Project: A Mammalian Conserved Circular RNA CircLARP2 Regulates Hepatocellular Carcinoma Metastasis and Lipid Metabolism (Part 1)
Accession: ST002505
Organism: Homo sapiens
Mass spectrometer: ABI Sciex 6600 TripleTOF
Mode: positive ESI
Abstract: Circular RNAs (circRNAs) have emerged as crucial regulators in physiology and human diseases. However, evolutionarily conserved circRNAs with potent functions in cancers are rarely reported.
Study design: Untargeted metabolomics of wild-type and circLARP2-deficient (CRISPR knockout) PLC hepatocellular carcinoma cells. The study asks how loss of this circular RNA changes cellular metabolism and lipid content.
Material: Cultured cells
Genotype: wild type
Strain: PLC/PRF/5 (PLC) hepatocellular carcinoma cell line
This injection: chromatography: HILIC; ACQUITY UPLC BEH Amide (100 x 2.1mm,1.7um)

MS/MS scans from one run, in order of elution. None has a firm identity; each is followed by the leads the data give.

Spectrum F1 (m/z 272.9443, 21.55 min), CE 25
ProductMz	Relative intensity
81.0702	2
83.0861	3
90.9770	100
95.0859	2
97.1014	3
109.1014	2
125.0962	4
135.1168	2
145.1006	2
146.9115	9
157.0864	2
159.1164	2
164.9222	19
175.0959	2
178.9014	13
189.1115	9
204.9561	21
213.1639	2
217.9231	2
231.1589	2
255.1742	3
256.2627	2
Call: Reads as inorganic or metal-containing ion. Confidence 0.80.

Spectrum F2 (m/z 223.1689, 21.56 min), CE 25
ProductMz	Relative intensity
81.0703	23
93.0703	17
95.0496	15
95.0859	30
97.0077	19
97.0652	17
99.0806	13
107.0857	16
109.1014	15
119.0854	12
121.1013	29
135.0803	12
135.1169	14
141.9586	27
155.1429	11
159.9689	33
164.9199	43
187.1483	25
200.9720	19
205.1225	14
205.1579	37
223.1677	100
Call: Mass differences fit H2O to 205.1579, 2 H2O to 187.1483. Small ions: 155.1429 C10H19O+, 135.1169 C10H15+, 135.0803 C9H11O+, 121.1013 C9H13+, 119.0854 C9H11+, 109.1014 C8H13+, 107.0857 C8H11+, 99.0806 C6H11O+, 97.0652 C6H9O+, 95.0859 C7H11+, 95.0496 C6H7O+, 93.0703 C7H9+, 81.0703 C6H9+.

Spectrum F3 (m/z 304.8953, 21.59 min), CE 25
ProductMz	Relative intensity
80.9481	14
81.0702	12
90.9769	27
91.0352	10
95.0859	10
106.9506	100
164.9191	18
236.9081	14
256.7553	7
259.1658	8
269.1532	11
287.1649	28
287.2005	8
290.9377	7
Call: Reads as inorganic or metal-containing ion. Confidence 0.80.

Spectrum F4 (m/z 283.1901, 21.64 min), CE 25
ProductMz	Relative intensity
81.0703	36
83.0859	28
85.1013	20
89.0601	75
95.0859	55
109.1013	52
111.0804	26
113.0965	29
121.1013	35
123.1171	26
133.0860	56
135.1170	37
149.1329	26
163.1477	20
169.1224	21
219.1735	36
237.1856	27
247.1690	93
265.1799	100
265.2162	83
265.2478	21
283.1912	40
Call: Likely formula C16H26O4 ([M+H]+, ion C16H27O4+). Confidence 0.77. The spectrum may be mixed.
Fragment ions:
81.0703 = C6H9+
83.0859 = C6H11+
85.1013 = C6H13+
95.0859 = C7H11+
109.1013 = C8H13+
111.0804 = C7H11O+
113.0965 = C7H13O+
121.1013 = C9H13+
123.1171 = C9H15+
135.1170 = C10H15+
149.1329 = C11H17+
163.1477 = C12H19+
169.1224 = C10H17O2+
237.1856 = C15H25O2+ loss of CH2O2
247.1690 = C16H23O2+ loss of 2 H2O
265.1799 = C16H25O3+ loss of H2O
283.1912 = C16H27O4+ (precursor)

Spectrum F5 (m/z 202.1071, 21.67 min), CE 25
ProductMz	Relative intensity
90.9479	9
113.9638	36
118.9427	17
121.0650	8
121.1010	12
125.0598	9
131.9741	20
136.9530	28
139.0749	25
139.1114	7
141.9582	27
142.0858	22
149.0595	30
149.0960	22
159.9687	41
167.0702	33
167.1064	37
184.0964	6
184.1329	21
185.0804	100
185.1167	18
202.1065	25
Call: Ion formula C9H16NO4+; adduct and structure open.

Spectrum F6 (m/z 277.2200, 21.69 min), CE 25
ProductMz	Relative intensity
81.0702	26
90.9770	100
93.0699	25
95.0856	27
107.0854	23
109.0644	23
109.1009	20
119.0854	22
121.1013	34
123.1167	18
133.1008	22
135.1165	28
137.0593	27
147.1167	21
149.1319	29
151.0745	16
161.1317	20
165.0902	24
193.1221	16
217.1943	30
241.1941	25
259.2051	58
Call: Unknown.

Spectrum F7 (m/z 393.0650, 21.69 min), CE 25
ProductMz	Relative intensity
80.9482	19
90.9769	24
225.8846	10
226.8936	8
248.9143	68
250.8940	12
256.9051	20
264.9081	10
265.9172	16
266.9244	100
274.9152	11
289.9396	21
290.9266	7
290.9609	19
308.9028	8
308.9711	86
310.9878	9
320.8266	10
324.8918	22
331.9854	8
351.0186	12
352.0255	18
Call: Reads as inorganic or metal-containing ion. Confidence 0.80.

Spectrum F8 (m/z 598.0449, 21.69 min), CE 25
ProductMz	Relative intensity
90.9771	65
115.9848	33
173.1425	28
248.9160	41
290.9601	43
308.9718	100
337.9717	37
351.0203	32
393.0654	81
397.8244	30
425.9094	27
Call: Reads as inorganic or metal-containing ion. Confidence 0.65.

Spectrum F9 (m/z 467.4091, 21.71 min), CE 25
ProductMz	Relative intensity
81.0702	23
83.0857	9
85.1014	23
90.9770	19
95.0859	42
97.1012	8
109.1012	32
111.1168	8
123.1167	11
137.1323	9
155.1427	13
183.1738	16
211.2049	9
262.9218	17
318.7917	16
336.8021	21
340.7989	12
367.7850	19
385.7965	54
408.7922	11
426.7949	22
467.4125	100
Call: Ion formula probably C29H55O4+.

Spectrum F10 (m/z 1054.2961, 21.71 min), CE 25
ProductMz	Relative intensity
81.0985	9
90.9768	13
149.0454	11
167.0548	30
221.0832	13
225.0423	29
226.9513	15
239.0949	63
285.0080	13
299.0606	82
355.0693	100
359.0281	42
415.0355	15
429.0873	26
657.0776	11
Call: Reads as siloxane background ion. Confidence 0.95.

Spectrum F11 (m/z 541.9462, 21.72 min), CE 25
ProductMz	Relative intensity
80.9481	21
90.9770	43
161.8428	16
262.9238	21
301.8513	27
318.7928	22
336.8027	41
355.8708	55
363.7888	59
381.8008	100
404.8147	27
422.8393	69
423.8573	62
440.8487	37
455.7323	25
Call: Reads as inorganic or metal-containing ion. Confidence 0.80.

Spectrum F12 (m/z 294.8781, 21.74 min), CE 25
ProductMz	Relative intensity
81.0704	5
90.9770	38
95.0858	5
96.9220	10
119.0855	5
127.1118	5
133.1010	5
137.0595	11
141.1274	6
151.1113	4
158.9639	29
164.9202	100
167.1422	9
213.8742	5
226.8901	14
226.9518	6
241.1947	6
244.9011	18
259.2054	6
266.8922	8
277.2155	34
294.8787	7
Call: Reads as inorganic or metal-containing ion. This scan alone may not settle the call. Confidence 0.78. The spectrum may be mixed.

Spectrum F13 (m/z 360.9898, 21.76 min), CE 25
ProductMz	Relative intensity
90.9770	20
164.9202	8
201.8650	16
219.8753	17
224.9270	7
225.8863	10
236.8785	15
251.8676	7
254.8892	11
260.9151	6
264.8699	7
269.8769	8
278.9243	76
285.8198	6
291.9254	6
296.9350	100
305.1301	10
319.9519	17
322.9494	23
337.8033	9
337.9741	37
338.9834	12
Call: Reads as inorganic or metal-containing ion. Confidence 0.80.

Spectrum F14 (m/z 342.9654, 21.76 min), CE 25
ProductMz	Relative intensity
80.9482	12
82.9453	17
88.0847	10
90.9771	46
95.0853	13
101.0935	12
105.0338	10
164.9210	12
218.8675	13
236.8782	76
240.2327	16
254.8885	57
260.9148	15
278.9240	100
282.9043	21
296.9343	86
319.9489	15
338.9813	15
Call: Reads as inorganic or metal-containing ion. Confidence 0.80.

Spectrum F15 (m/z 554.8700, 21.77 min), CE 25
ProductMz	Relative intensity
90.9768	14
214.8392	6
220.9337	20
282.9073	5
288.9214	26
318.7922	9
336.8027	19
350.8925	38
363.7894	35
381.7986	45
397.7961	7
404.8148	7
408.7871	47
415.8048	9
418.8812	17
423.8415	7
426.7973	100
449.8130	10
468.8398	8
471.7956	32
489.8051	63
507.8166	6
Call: Reads as inorganic or metal-containing ion. Confidence 0.80.

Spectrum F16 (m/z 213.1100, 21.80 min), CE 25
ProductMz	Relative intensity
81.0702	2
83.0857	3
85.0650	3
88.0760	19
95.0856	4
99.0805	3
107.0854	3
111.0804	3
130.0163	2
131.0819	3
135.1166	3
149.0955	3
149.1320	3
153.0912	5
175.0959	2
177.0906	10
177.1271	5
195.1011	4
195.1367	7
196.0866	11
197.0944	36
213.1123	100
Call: Small ions: 135.1166 C10H15+, 99.0805 C6H11O+, 88.0760 C4H10NO+, 85.0650 C5H9O+, 83.0857 C6H11+. The spectrum may be mixed.

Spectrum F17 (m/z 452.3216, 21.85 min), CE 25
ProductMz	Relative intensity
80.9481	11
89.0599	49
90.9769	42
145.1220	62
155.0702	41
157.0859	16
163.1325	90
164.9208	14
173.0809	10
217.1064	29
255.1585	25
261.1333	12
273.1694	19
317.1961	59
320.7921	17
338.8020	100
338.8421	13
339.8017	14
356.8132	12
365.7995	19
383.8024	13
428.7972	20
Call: Ion formula probably C22H46NO8+. Some main peaks are unassigned, so the spectrum may be mixed.

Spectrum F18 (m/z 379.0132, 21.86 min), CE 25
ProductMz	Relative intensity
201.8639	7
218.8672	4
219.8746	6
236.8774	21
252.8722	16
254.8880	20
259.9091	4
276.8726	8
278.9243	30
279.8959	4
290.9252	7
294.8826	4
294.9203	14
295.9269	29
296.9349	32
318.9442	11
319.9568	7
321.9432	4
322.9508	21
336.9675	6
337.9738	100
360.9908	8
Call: Reads as inorganic or metal-containing ion. Confidence 0.80.

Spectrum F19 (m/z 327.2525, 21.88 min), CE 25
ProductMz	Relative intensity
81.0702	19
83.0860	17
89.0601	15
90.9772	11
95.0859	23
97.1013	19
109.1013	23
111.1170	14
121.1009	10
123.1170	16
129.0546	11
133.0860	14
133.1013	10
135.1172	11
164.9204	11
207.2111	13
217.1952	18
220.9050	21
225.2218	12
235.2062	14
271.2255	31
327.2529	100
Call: Ion formula C19H35O4+; adduct and structure open. This scan alone may not settle the call. Confidence 0.95.
Fragment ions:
81.0702 = C6H9+
83.0860 = C6H11+
95.0859 = C7H11+
97.1013 = C7H13+
109.1013 = C8H13+
111.1170 = C8H15+
121.1009 = C9H13+
123.1170 = C9H15+
129.0546 = C6H9O3+
133.1013 = C10H13+
135.1172 = C10H15+
207.2111 = C15H27+
217.1952 = C16H25+
225.2218 = C15H29O+
235.2062 = C16H27O+ loss of C3H8O3
327.2529 = C19H35O4+ (precursor)

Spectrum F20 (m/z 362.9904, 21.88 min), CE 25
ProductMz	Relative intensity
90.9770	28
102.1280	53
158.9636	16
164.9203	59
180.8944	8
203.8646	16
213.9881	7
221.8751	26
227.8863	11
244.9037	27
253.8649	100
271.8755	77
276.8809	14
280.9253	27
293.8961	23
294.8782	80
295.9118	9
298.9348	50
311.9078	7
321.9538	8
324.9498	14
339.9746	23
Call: Reads as inorganic or metal-containing ion. Confidence 0.80.

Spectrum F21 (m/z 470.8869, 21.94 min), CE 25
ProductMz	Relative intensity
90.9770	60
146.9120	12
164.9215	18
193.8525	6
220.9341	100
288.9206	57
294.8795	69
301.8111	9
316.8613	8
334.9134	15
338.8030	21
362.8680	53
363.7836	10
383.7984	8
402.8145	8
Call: Reads as inorganic or metal-containing ion. Confidence 0.80.

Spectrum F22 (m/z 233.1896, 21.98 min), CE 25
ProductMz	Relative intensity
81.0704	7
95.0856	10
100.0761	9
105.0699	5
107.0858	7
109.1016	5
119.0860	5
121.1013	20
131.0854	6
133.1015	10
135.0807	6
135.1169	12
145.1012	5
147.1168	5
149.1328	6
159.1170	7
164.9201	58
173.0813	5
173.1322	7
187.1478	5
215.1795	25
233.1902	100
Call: Ion formula C16H25O+; adduct and structure open. Confidence 1.00.
Fragment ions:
81.0704 = C6H9+
95.0856 = C7H11+
105.0699 = C8H9+
107.0858 = C8H11+
109.1016 = C8H13+
119.0860 = C9H11+
121.1013 = C9H13+
131.0854 = C10H11+
133.1015 = C10H13+
135.0807 = C9H11O+ loss of C7H14
135.1169 = C10H15+ loss of C6H10O
145.1012 = C11H13+ loss of C5H12O
147.1168 = C11H15+ loss of C5H10O
149.1328 = C11H17+ loss of C5H8O
159.1170 = C12H15+ loss of C4H10O
173.1322 = C13H17+ loss of C3H8O
187.1478 = C14H19+ loss of C2H6O
215.1795 = C16H23+ loss of H2O
233.1902 = C16H25O+ (precursor)
